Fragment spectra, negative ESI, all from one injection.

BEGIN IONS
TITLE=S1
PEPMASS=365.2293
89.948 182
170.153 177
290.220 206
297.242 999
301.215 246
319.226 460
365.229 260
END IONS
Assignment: No formula scored well. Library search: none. The spectrum may be mixed. Observed at 2.1 min. Energy setting: 35.

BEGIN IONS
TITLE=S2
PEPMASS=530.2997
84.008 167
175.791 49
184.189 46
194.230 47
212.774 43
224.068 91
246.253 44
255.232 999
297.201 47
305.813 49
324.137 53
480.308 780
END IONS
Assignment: Likely the lipid LPC 16:0 (C24H50NO7P, [M+Cl]-). The spectrum may be mixed. Observed at 2.4 min. Energy setting: 35.
Peaks:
255.232: C16H31O2-
84.008: C3H2NO2-

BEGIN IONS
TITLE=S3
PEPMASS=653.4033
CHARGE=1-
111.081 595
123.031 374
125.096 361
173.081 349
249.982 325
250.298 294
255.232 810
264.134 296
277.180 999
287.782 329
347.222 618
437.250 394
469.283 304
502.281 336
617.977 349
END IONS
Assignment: Ion C39H57O8-, likely [M-H]- of C39H58O8; structure open. This scan alone may not settle the call. Observed at 2.4 min. Energy setting: 35.
Chance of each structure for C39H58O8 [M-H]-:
CC(C)(C)c1cc(C=CC(=O)OCC(CO)(CO)COC(=O)CCc2cc(C(C)(C)C)c(O)c(C(C)(C)C)c2)cc(C(C)(C)C)c1O (in silico) 0.15
none of these 0.85
Peaks:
469.283: C25H41O8-
437.250: C24H37O7-
347.222: C21H31O4-
277.180: C17H25O3-
255.232: C16H31O2-
173.081: C8H13O4-
125.096: C8H13O-
111.081: C7H11O-

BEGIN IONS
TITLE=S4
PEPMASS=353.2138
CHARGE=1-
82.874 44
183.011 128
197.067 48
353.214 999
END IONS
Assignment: Best ion formula, uncertain: C20H33O3S-. This scan alone may not settle the call. Observed at 2.1 min. Energy setting: 35.
Chance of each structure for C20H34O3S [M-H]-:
4-dodecan-4-yl-2,5-dimethylbenzenesulfonic acid, CCCCCCCCC(CCC)c1cc(C)c(S(=O)(=O)O)cc1C 0.05
5-dodecan-5-yl-2,4-dimethylbenzenesulfonic acid, CCCCCCCC(CCCC)c1cc(S(=O)(=O)O)c(C)cc1C 0.04
4-tetradecylbenzenesulfonic acid, CCCCCCCCCCCCCCc1ccc(S(=O)(=O)O)cc1 0.03
none of these 0.88
Peaks:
353.214: C20H33O3S- precursor
183.011: C8H7O3S-

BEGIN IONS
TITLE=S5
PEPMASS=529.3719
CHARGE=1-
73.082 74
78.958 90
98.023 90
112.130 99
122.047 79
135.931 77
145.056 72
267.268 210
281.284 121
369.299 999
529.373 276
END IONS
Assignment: Ion C29H53O8-, likely [M-H]- of C29H54O8; structure open. This scan alone may not settle the call. Observed at 2.1 min. Energy setting: 35.
Peaks:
529.373: C29H53O8- precursor
369.299: C22H41O4-
281.284: C19H37O-
267.268: C18H35O-

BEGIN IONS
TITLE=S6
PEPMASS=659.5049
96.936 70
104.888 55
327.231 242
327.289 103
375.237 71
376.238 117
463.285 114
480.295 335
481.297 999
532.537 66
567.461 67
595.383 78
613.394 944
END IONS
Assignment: Best ion formula, uncertain: C36H72N2O6P-. Some main peaks are unassigned, so the spectrum may be mixed. The spectrum may be mixed. Observed at 2.3 min. Energy setting: 35.

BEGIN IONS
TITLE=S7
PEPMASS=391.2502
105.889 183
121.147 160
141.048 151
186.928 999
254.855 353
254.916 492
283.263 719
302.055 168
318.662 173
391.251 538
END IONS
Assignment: Best ion formula, uncertain: C20H39O5S-. This scan alone may not settle the call. Some main peaks are unassigned, so the spectrum may be mixed. The spectrum may be mixed. Observed at 2.3 min. Energy setting: 35.

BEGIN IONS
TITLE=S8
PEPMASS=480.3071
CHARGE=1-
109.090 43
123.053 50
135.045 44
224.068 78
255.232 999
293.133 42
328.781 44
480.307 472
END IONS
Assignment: Best ion formula, uncertain: C25H42N3O6-. Observed at 2.4 min. Energy setting: 35.
Chance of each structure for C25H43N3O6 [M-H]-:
P-Ara-C, CCCCCCCCCCCCCCCC(=O)OCC1OC(n2ccc(N)nc2=O)C(O)C1O 0.38
CCCCCCCCCCCCCCCC(=O)OC1C(O)C(CO)OC1n1ccc(N)nc1=O 0.04
none of these 0.58
Peaks:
480.307: C25H42N3O6- precursor
255.232: C16H31O2-
224.068: C9H10N3O4-
135.045: C8H7O2-

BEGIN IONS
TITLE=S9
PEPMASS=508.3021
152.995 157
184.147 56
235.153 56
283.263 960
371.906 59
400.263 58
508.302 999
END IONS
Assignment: Ion C24H47NO8P-, likely [M-H]- of C24H48NO8P; structure open. Likely class: Glycerophospholipids. This scan alone may not settle the call. The spectrum may be mixed. Observed at 2.3 min. Energy setting: 35.
Chance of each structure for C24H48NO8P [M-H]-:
CCCCCCCCCCCCCCCCCC(=O)OCC(O)COP(=O)(O)OCCNC=O (in silico) 0.18
CCCCCCCCCCCCCCCCCC(=O)OCC(COP(=O)(O)OCCN)OC=O 0.03
none of these 0.79
Peaks:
508.302: C24H47NO8P- precursor
400.263: C21H39NO4P-
283.263: C18H35O2-
235.153: C11H23O5-
152.995: C3H6O5P-

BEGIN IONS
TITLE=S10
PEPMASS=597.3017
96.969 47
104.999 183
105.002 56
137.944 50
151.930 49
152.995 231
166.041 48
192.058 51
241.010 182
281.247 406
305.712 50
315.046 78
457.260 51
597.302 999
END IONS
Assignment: Ion C27H50O12P-, likely [M-H]- of C27H51O12P; structure open. Likely class: Glycerophospholipids. The spectrum may be mixed. Observed at 2.1 min. Energy setting: 35.
Peaks:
597.302: C27H50O12P- precursor
281.247: C18H33O2-
241.010: C6H10O8P-
152.995: C3H6O5P-
96.969: H2O4P-

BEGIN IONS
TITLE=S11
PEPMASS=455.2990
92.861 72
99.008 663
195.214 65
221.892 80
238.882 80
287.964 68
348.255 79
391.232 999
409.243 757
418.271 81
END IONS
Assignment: No formula scored well. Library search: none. The spectrum may be mixed. Observed at 2.3 min. Energy setting: 35.

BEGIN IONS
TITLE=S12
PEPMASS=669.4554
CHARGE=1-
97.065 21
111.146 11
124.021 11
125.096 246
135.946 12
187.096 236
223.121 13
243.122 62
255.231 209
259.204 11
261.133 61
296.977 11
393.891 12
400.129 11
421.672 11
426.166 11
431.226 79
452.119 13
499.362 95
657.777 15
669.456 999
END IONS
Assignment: Best ion formula, uncertain: C37H65O10-. Observed at 2.4 min. Energy setting: 35.
Peaks:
669.456: C37H65O10- precursor
499.362: C28H51O7-
431.226: C21H35O9-
261.133: C12H21O6-
259.204: C18H27O-
255.231: C16H31O2-
243.122: C12H19O5-
187.096: C9H15O4-
125.096: C8H13O-
97.065: C6H9O-

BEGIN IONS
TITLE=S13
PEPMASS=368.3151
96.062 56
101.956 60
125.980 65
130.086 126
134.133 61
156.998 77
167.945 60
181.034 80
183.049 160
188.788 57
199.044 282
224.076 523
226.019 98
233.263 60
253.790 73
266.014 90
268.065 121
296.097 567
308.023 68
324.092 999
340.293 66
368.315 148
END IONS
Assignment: Ion formula C22H42NO3-; adduct and structure open. This scan alone may not settle the call. Some main peaks are unassigned, so the spectrum may be mixed. The spectrum may be mixed. Observed at 2.4 min. Energy setting: 35.

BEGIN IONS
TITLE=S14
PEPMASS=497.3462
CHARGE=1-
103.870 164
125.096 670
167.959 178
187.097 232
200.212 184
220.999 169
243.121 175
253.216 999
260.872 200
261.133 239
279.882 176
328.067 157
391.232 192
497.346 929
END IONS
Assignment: Best ion formula, uncertain: C28H49O7-. Observed at 2.3 min. Energy setting: 35.
Peaks:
497.346: C28H49O7- precursor
261.133: C12H21O6-
253.216: C16H29O2-
243.121: C12H19O5-
187.097: C9H15O4-
125.096: C8H13O-

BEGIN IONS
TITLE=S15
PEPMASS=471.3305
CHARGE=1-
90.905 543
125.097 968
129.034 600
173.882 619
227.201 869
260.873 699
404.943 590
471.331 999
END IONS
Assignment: Ion formula C26H47O7-; adduct and structure open. This scan alone may not settle the call. Observed at 2.3 min. Energy setting: 35.

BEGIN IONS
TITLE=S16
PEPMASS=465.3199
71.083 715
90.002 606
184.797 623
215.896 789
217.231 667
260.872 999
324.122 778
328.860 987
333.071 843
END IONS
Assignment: Best ion formula, uncertain: C25H46NaO6-. Another ion of the same compound would help confirm this. Some main peaks are unassigned, so the spectrum may be mixed. The spectrum may be mixed. Observed at 2.3 min. Energy setting: 35.

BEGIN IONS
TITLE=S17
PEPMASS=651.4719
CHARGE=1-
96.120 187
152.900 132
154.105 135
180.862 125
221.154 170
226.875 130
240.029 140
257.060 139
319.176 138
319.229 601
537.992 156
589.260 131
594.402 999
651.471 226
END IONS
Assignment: A weak lead: SM 27:0;O2, C32H67N2O6P, [M+HCOO]-. This scan alone may not settle the call. The spectrum may be mixed. Observed at 2.2 min. Energy setting: 35.
Peaks:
651.471: C33H68N2O8P- precursor
221.154: C14H21O2-

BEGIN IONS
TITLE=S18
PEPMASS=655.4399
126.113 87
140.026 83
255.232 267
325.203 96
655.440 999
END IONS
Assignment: Best ion formula, uncertain: C36H63O10-. Observed at 2.3 min. Energy setting: 35.
Peaks:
655.440: C36H63O10- precursor
325.203: C18H29O5-
255.232: C16H31O2-

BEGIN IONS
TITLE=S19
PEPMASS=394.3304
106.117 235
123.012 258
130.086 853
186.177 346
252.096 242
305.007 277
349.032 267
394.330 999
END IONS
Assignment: Ion formula C24H44NO3-; adduct and structure open. This scan alone may not settle the call. The spectrum may be mixed. Observed at 2.4 min. Energy setting: 35.

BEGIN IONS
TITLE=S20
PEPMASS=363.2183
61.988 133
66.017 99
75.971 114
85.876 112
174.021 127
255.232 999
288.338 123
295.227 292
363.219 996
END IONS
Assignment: Best ion formula, uncertain: C18H35O5S-. This scan alone may not settle the call. Observed at 2.1 min. Energy setting: 35.
Peaks:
363.219: C18H35O5S- precursor
295.227: C18H31O3- (H4O2S lost)
255.232: C16H31O2-

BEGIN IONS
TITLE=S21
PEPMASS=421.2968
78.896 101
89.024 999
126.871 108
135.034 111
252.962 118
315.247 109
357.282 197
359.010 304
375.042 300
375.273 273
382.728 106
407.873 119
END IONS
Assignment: No formula scored well. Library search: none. The spectrum may be mixed. Observed at 2.2 min. Energy setting: 35.

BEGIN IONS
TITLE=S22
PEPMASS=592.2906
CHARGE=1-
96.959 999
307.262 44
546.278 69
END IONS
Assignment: Best ion formula, uncertain: C25H48NNaO11P-. Another ion of the same compound would help confirm this. Some main peaks are unassigned, so the spectrum may be mixed. Observed at 2.4 min. Energy setting: 35.

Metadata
Sample origin: Homo sapiens
Instrument: Obitrap ID-X Tribrid
Clinical group: deceased body donor
Method: HILIC, negative ESI, metabolomics
Decomposition stage: Fresh
Material: tibial bone
Time: 2-10 days (fresh, pre-placement)
Project: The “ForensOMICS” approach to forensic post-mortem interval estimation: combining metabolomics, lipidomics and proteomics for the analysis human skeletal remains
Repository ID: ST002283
